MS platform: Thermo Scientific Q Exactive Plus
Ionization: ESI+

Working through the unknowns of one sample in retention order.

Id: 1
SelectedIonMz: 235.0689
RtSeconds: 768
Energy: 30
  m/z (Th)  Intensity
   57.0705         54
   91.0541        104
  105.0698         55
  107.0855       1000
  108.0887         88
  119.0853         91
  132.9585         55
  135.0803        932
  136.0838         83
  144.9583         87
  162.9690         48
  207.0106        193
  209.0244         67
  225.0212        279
Small ions: 57.0705 C4H9+.

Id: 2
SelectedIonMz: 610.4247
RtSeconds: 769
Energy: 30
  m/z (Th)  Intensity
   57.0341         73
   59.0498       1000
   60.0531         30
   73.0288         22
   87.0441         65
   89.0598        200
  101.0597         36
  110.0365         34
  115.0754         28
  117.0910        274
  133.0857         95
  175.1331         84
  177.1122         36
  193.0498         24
Candidate ion formulas, none certain: C34H61NO6P+ (score 0.21, explains 91%). Small ions: 117.0910 C6H13O2+, 89.0598 C4H9O2+, 87.0441 C4H7O2+, 59.0498 C3H7O+, 57.0341 C3H5O+.

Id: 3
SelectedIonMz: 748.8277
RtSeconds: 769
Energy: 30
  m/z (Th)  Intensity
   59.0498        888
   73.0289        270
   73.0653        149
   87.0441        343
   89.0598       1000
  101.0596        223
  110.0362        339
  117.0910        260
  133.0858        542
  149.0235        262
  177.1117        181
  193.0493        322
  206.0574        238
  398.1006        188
Small ions: 133.0858 C6H13O3+, 117.0910 C6H13O2+, 101.0596 C5H9O2+, 89.0598 C4H9O2+, 87.0441 C4H7O2+, 73.0653 C4H9O+, 73.0289 C3H5O2+, 59.0498 C3H7O+.

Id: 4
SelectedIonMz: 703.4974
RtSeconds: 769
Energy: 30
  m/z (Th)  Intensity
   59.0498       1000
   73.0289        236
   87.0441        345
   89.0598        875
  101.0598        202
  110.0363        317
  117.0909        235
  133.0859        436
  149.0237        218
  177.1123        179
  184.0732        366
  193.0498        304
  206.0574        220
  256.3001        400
Small ions: 133.0859 C6H13O3+, 117.0909 C6H13O2+, 101.0598 C5H9O2+, 89.0598 C4H9O2+, 87.0441 C4H7O2+, 73.0289 C3H5O2+, 59.0498 C3H7O+.

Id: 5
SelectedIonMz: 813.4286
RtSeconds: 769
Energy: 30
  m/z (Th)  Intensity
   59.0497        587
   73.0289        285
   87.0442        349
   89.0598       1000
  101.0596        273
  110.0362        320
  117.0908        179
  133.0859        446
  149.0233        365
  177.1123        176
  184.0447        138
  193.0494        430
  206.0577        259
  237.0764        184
Small ions: 133.0859 C6H13O3+, 117.0908 C6H13O2+, 101.0596 C5H9O2+, 89.0598 C4H9O2+, 87.0442 C4H7O2+, 73.0289 C3H5O2+, 59.0497 C3H7O+.

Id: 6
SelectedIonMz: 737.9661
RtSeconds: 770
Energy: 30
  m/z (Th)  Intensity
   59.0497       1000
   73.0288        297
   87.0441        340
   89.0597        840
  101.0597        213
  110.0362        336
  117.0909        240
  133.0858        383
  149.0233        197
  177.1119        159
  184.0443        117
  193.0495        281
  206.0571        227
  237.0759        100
Small ions: 133.0858 C6H13O3+, 117.0909 C6H13O2+, 101.0597 C5H9O2+, 89.0597 C4H9O2+, 87.0441 C4H7O2+, 73.0288 C3H5O2+, 59.0497 C3H7O+.

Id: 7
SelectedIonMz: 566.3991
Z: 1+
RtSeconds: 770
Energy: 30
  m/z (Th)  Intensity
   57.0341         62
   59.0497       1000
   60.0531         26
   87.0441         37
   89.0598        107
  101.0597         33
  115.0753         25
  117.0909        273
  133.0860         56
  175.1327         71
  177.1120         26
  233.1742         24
Small ions: 133.0860 C6H13O3+, 117.0909 C6H13O2+, 89.0598 C4H9O2+, 59.0497 C3H7O+, 57.0341 C3H5O+.

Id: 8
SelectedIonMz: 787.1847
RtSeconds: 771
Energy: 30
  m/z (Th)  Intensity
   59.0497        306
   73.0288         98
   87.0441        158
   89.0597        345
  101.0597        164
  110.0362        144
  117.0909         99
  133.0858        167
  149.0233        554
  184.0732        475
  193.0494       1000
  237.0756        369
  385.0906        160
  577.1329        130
Small ions: 133.0858 C6H13O3+, 117.0909 C6H13O2+, 101.0597 C5H9O2+, 89.0597 C4H9O2+, 87.0441 C4H7O2+, 73.0288 C3H5O2+, 59.0497 C3H7O+.

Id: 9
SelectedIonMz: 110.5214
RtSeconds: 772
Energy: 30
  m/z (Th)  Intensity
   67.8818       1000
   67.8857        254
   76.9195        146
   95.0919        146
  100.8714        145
Reads as inorganic or metal-containing ion. Confidence 0.65. The spectrum may be mixed.

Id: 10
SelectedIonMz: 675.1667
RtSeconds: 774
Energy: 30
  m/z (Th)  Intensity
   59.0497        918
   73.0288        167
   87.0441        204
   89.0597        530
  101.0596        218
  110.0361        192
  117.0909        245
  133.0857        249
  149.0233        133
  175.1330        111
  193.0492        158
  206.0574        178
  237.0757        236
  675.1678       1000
Small ions: 133.0857 C6H13O3+, 117.0909 C6H13O2+, 101.0596 C5H9O2+, 89.0597 C4H9O2+, 87.0441 C4H7O2+, 73.0288 C3H5O2+, 59.0497 C3H7O+.

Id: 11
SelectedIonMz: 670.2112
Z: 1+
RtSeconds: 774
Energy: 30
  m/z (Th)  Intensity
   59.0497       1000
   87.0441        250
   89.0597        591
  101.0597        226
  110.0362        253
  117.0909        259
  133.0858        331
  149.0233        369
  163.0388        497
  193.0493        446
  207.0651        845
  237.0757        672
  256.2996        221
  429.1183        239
Small ions: 133.0858 C6H13O3+, 117.0909 C6H13O2+, 101.0597 C5H9O2+, 89.0597 C4H9O2+, 87.0441 C4H7O2+, 59.0497 C3H7O+. The spectrum may be mixed.

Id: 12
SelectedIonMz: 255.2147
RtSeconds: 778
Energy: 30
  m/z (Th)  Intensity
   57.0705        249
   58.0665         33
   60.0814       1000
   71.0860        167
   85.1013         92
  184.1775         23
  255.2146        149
[M+H-H2O]+ of C15H29NO3; a weak lead is N-Dodecanoyl-N-methylglycine, CCCCCCCCCCCC(=O)N(C)CC(=O)O or something close to it. The selected precursor is its M+1 isotope peak. Confidence 0.55.

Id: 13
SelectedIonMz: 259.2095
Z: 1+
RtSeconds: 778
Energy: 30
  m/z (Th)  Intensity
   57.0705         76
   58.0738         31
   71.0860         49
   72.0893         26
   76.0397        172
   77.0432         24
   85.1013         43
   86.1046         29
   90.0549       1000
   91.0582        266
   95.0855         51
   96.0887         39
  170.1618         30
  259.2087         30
C14H28NO3+; most likely C14H27NO3 as [M+H]+. No structure assigned. The selected precursor is its M+1 isotope peak. Confidence 0.74.

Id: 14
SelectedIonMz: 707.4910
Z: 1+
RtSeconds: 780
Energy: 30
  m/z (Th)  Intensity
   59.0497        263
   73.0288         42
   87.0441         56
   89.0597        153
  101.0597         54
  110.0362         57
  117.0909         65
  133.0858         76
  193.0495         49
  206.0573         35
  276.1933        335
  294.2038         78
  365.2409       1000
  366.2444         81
C36H68N4NaO8+; most likely C18H34N2O4 as [2M+Na]+. No structure assigned. Likely class: Carboxylic acids and derivatives. Another ion of the same compound would help confirm this. Confidence 0.89.
Fragment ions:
m/z 59.0497 C3H7O+
m/z 73.0288 C3H5O2+
m/z 87.0441 C4H7O2+
m/z 101.0597 C5H9O2+
m/z 117.0909 C6H13O2+
m/z 193.0495 C10H9O4+
m/z 276.1933 C15H27NNaO2+
m/z 294.2038 C15H29NNaO3+

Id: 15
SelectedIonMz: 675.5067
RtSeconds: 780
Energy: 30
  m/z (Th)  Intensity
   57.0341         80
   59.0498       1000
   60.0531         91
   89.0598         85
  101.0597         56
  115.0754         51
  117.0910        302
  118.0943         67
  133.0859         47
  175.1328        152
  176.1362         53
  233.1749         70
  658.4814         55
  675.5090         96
Likely PPG (11), CC(O)COC(C)COC(C)COC(C)COC(C)COC(C)COC(C)COC(C)COC(C)COC(C)COC(C)CO (C33H68O12, [M+NH4]+). Likely class: Organooxygen compounds. The selected precursor is its M+1 isotope peak. Confidence 0.88.

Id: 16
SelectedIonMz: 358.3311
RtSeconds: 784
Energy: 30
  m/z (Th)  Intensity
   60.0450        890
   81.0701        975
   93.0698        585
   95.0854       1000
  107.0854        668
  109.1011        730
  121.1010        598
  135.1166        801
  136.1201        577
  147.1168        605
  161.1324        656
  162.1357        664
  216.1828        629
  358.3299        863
Ion formula probably C21H44NO3+. The call may need more than this one scan. Confidence 0.72. The spectrum may be mixed.
Fragment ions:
m/z 81.0701 C6H9+
m/z 93.0698 C7H9+
m/z 95.0854 C7H11+
m/z 107.0854 C8H11+
m/z 109.1011 C8H13+
m/z 121.1010 C9H13+
m/z 135.1166 C10H15+
m/z 147.1168 C11H15+
m/z 161.1324 C12H17+ (loss of C9H27NO3)
m/z 358.3299 precursor

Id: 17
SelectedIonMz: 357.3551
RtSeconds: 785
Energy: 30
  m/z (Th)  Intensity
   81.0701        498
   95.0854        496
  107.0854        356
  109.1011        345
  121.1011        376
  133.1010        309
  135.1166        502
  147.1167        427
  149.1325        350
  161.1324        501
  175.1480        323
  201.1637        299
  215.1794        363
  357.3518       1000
[M+H]+ of C22H45NO2; a weak lead is n-oleyldiethanolamine, CCCCCCCCC=CCCCCCCCCN(CCO)CCO or something close to it. The selected precursor is its M+1 isotope peak. Confidence 0.55. The spectrum may be mixed.

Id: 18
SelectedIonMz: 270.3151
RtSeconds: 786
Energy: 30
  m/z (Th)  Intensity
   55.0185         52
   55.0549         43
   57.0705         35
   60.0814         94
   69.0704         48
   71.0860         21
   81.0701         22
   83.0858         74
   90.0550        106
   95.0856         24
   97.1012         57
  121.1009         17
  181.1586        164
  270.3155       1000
Ion formula probably C18H40N+. The call may need more than this one scan. The spectrum may be mixed.

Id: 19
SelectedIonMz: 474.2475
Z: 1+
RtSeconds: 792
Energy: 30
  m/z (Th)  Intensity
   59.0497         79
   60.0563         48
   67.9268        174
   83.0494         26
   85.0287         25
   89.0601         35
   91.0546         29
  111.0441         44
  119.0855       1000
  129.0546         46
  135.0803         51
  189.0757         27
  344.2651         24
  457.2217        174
C26H36NO7+; most likely C26H32O7 as [M+NH4]+. No structure assigned. Confidence 0.73.
Structure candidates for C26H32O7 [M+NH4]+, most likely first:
CC(=O)OCC(O)C1OC(c2ccc(C)c(C)c2)OC2COC(c3ccc(C)c(C)c3)OC21 (in silico), p=0.14
none of these, p=0.86
Fragment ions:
m/z 59.0497 C3H7O+
m/z 111.0441 C6H7O2+
m/z 119.0855 C9H11+
m/z 129.0546 C6H9O3+
m/z 135.0803 C9H11O+
m/z 457.2217 C26H33O7+ (loss of NH3)

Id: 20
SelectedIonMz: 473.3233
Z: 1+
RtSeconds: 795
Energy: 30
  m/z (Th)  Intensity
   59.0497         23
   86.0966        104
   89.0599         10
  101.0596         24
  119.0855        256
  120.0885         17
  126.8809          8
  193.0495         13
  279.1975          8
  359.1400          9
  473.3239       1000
Candidate ion formulas, none certain: C24H45N2O7+ (score 0.08, explains 77%). Small ions: 119.0855 C9H11+, 101.0596 C5H9O2+, 86.0966 C5H12N+, 59.0497 C3H7O+.

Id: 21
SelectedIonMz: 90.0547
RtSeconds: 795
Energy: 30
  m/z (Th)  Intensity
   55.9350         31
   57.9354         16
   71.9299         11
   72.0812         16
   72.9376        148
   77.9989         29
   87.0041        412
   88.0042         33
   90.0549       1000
Ion formula C3H8NO2+; adduct and structure open.

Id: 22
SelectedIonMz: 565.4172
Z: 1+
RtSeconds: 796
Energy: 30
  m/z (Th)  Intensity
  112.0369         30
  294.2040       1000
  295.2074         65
Ion formula probably C30H58N2NaO6+. Confidence 0.62.
Fragment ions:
m/z 294.2040 C15H29NNaO3+

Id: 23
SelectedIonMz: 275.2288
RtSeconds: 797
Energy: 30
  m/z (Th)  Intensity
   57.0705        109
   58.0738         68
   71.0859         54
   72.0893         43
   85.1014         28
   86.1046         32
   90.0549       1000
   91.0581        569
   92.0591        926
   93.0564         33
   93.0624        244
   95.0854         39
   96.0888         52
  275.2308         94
Small ions: 71.0859 C5H11+, 57.0705 C4H9+.

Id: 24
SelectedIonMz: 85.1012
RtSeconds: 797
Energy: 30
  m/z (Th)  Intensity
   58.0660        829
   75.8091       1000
Ion formula probably C6H13+. Possibly formed in the source. Much of the strong signal is not assigned to this ion.

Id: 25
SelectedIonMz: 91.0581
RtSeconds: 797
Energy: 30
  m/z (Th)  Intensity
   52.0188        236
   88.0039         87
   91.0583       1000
Ion formula probably C3H8NO2+. The selected precursor is its M+1 isotope peak.

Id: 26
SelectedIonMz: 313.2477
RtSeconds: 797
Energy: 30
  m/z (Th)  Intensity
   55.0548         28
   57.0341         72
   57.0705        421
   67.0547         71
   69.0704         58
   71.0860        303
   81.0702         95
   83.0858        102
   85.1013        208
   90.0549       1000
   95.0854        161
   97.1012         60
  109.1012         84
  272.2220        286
Ion formula probably C17H33N2O3+. Another ion of the same compound would help confirm this. Confidence 0.69.
Fragment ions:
m/z 57.0341 C3H5O+
m/z 57.0705 C4H9+
m/z 67.0547 C5H7+
m/z 69.0704 C5H9+
m/z 71.0860 C5H11+
m/z 81.0702 C6H9+
m/z 83.0858 C6H11+
m/z 85.1013 C6H13+
m/z 90.0549 C3H8NO2+
m/z 95.0854 C7H11+
m/z 97.1012 C7H13+
m/z 109.1012 C8H13+
m/z 272.2220 C15H30NO3+ (loss of C2H3N)

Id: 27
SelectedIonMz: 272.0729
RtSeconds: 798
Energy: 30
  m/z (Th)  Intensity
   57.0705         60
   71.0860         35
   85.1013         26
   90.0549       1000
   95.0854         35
Candidate ion formulas, none certain: C15H14NO2S+ (score 0.48, explains 94%); C12H12F2NO4+ (score 0.12, explains 80%); C7H18N3O4S2+ (score 0.10, explains 87%). Small ions: 90.0549 C3H8NO2+, 57.0705 C4H9+.

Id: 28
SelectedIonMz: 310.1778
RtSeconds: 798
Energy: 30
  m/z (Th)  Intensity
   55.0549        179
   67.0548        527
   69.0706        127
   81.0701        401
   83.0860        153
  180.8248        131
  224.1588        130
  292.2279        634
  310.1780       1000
Ion formula C15H29KNO3+; adduct and structure open. Likely class: Carboxylic acids and derivatives. Another ion of the same compound would help confirm this. Confidence 0.97.
Fragment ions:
m/z 55.0549 C4H7+
m/z 67.0548 C5H7+
m/z 69.0706 C5H9+
m/z 81.0701 C6H9+
m/z 83.0860 C6H11+
m/z 310.1780 precursor

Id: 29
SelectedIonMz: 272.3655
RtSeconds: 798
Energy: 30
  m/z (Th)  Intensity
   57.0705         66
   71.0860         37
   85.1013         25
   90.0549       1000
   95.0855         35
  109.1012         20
Small ions: 57.0705 C4H9+.
